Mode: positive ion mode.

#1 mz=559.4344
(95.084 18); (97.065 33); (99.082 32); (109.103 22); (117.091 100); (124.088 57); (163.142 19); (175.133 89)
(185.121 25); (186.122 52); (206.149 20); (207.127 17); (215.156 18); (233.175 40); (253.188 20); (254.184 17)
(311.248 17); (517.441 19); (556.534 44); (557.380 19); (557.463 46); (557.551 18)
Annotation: Ion formula probably C35H59O5+. It comes off at 537 s.

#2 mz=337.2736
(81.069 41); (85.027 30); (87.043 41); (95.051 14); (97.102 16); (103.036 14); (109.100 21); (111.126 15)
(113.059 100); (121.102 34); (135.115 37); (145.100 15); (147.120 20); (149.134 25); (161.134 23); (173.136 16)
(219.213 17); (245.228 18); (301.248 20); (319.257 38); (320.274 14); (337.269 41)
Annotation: Composition C21H37O3+; not identified further. This ion alone may not settle the call. It comes off at 393 s.

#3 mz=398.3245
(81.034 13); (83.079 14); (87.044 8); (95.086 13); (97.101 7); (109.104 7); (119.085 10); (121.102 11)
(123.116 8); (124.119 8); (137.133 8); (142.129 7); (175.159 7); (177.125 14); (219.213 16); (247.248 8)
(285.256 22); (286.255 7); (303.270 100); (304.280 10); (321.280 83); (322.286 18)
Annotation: Small ions: 137.133 C10H17+, 123.116 C9H15+, 119.085 C9H11+, 97.101 C7H13+, 95.086 C7H11+, 87.044 C4H7O2+, 81.034 C5H5O+. Ranked ion formulas (unconfirmed): C23H44NO4+ 0.30. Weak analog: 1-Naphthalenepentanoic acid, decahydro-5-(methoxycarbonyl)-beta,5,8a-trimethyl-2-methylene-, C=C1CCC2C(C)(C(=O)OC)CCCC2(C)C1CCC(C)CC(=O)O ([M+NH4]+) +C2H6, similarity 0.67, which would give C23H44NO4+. It comes off at 442 s.

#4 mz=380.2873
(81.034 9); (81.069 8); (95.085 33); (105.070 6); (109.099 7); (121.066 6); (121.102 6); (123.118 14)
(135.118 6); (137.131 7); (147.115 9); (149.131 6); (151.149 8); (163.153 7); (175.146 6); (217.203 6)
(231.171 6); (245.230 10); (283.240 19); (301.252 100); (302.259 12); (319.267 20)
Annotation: Small ions: 135.118 C10H15+, 123.118 C9H15+, 105.070 C8H9+, 95.085 C7H11+. It comes off at 360 s.

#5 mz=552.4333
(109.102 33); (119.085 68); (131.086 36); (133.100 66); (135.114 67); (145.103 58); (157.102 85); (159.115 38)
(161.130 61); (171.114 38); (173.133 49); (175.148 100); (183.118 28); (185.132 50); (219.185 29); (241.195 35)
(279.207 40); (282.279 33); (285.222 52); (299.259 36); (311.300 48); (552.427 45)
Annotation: Small ions: 173.133 C13H17+, 157.102 C12H13+, 131.086 C10H11+, 119.085 C9H11+, 109.102 C8H13+. It comes off at 512 s.

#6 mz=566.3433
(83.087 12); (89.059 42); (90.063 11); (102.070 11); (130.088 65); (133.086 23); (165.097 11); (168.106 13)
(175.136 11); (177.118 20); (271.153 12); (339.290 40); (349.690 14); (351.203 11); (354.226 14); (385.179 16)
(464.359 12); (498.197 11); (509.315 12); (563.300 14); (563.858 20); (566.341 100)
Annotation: Small ions: 133.086 C6H13O3+, 89.059 C4H9O2+. It comes off at 363 s.

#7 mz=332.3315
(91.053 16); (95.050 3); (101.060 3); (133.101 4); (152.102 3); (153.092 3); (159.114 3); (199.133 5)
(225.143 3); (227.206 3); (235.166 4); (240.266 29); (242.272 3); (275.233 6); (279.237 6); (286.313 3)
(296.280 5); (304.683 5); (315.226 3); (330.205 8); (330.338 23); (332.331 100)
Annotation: Composition C23H42N+; not identified further. It comes off at 422 s.

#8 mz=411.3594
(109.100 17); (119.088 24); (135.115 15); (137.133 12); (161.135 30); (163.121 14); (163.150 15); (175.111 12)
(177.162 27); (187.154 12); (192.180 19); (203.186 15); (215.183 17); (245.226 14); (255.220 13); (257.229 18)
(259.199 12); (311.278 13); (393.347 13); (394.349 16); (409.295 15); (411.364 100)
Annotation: Ion formula probably C29H47O+. This scan alone may not settle the call. Some main peaks are unassigned, so the spectrum may be mixed. It comes off at 445 s.

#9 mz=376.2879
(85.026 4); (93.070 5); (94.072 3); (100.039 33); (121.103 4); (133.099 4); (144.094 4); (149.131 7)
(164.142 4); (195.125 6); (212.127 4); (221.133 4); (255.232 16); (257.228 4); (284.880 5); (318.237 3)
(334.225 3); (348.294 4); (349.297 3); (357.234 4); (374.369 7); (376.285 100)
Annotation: Losses from the precursor: CO to 348.294. Small ions: 100.039 C4H6NO2+, 93.070 C7H9+. Ranked ion formulas (unconfirmed): C20H42NO3S+ 0.39. It comes off at 422 s.

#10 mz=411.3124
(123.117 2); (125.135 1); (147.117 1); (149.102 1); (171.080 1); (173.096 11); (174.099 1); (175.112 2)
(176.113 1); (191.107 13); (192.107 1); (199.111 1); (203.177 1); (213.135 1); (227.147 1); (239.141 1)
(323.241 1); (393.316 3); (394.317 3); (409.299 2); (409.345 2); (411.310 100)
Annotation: Small ions: 147.117 C11H15+, 123.117 C9H15+. It comes off at 458 s.

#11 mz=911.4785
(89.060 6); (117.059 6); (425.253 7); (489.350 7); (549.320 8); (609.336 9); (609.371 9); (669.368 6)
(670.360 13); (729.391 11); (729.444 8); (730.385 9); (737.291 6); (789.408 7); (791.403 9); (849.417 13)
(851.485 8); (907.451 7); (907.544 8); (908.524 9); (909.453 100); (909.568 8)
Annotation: Small ions: 89.060 C4H9O2+. It comes off at 404 s.

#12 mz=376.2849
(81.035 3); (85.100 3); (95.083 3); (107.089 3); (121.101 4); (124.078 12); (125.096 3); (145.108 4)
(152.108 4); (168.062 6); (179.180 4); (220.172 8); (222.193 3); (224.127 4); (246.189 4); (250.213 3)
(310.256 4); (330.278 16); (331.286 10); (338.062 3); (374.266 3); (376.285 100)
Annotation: Composition C23H38NO3+; not identified further. It comes off at 396 s.

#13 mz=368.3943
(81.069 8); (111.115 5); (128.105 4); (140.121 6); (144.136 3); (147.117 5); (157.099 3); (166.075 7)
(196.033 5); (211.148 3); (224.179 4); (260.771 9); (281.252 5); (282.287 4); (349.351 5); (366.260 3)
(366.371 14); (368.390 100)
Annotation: Small ions: 147.117 C11H15+, 81.069 C6H9+. It comes off at 535 s.

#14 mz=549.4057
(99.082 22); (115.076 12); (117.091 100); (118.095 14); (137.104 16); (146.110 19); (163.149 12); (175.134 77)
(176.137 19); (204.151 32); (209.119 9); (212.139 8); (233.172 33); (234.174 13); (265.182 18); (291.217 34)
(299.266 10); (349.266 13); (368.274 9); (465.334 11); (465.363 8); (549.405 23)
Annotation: Small ions: 163.149 C12H19+, 115.076 C6H11O2+. It comes off at 537 s.

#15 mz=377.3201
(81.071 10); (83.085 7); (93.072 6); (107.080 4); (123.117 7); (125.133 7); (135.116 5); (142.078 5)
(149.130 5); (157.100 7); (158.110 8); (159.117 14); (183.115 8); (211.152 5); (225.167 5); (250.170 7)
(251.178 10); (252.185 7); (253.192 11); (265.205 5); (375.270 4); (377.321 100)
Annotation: Small ions: 159.117 C12H15+, 125.133 C9H17+, 123.117 C9H15+, 107.080 C3H11N2O2+, 83.085 C6H11+. It comes off at 482 s.

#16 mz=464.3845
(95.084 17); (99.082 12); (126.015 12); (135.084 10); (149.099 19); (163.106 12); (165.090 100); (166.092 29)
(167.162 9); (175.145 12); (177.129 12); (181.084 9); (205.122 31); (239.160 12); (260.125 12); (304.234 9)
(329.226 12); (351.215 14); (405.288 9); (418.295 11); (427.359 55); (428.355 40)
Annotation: Unknown. It comes off at 447 s.

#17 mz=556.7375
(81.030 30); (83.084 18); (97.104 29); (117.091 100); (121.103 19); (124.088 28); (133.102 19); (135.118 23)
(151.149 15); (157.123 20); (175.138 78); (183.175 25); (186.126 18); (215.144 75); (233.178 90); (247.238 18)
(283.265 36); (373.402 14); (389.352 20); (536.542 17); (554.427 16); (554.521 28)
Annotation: Small ions: 133.102 C10H13+. It comes off at 538 s.

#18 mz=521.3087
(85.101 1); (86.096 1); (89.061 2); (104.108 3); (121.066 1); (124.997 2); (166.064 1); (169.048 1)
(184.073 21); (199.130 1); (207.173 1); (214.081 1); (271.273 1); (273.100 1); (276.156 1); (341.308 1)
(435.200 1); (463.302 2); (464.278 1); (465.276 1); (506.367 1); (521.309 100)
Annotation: Small ions: 104.108 C5H14NO+, 86.096 C5H12N+. It comes off at 385 s.

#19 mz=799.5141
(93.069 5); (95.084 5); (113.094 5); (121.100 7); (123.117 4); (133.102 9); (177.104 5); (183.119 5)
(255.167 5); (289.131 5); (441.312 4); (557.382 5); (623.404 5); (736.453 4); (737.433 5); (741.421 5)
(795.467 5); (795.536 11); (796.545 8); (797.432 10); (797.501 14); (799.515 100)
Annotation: Small ions: 123.117 C9H15+, 121.100 C9H13+. It comes off at 404 s.

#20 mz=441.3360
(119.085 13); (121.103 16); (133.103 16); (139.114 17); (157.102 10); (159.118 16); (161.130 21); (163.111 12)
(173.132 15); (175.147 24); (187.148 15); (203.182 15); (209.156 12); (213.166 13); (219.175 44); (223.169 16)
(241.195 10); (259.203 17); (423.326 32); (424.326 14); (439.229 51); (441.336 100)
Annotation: Composition C29H45O3+; not identified further. It comes off at 361 s.

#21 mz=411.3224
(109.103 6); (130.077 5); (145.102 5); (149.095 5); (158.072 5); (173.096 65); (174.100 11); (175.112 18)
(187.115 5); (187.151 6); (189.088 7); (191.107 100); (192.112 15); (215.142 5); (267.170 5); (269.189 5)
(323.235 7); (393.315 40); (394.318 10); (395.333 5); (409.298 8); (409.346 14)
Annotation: Small ions: 145.102 C11H13+. Ranked ion formulas (unconfirmed): C26H44NaO2+ 0.25. It comes off at 458 s.

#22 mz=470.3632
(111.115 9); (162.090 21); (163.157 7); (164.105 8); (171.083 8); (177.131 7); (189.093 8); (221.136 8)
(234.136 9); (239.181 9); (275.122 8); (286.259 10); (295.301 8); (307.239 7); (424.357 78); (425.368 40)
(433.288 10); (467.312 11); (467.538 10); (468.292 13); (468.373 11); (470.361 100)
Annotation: Composition C30H48NO3+; not identified further. It comes off at 521 s.

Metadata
Sample origin: Homo sapiens
Instrument: maXis
Study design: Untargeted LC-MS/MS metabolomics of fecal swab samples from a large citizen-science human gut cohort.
Material: feces
Clinical group: unhealthy (not otherwise specified)
Extract: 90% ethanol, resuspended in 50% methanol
Dataset: AmericanGut3K dataset
Keywords: Fecal
